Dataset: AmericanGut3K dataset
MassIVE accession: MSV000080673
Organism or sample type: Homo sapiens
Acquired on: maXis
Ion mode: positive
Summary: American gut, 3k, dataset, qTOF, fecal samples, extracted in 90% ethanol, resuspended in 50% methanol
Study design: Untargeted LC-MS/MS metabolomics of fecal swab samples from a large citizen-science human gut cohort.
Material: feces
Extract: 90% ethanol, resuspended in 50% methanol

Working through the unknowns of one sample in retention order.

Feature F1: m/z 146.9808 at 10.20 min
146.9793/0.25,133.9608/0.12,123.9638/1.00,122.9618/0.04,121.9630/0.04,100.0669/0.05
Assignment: Likely inorganic or metal-containing ion.

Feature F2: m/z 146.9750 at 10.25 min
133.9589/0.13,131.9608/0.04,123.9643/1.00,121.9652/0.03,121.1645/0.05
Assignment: Likely inorganic or metal-containing ion.

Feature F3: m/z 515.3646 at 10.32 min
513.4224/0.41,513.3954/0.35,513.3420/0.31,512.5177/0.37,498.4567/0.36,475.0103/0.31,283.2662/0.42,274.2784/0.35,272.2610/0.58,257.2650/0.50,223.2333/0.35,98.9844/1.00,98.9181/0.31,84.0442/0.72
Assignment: Fragments with one fitting formula: 84.0442 C4H6NO+. Possible markers: 84.0442 (glutamate or glutamine fragment).

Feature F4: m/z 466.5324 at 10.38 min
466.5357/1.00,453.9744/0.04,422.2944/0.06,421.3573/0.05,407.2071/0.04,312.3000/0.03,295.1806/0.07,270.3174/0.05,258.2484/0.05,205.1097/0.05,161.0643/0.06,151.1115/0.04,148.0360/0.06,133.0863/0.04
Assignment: Best ion formula, uncertain: C32H68N+. This scan alone may not settle the call.

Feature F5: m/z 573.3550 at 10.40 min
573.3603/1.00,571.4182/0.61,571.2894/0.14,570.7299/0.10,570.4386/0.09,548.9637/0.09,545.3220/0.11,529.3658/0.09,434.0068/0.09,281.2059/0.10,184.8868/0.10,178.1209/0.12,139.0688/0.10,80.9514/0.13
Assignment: Precursor loses C2H4 to 545.3220, CO2 to 529.3658.

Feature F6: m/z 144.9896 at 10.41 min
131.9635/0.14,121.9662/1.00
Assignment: Likely inorganic or metal-containing ion.

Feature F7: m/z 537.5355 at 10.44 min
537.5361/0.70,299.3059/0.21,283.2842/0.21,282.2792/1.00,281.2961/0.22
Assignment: Peaks explained: 282.2792 C18H36NO+, 281.2961 C18H37N2+. [M+H]+ of C34H68N2O2; a weak lead is N-[2-(hexadecanoylamino)ethyl]hexadecanamide, CCCCCCCCCCCCCCCC(=O)NCCNC(=O)CCCCCCCCCCCCCCC or something close to it. Class: Fatty Acyls.
Structure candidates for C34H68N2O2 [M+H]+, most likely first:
  N-[2-(hexadecanoylamino)ethyl]hexadecanamide, CCCCCCCCCCCCCCCC(=O)NCCNC(=O)CCCCCCCCCCCCCCC, p=0.68
  none of these, p=0.32

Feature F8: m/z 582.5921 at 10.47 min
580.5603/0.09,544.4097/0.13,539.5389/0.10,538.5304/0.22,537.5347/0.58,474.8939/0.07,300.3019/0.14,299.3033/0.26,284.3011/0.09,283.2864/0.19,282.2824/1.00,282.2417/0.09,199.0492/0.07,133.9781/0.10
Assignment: Precursor loses C2H7N to 537.5347. Best ion formula, uncertain: C36H76N3O2+. This scan alone may not settle the call.
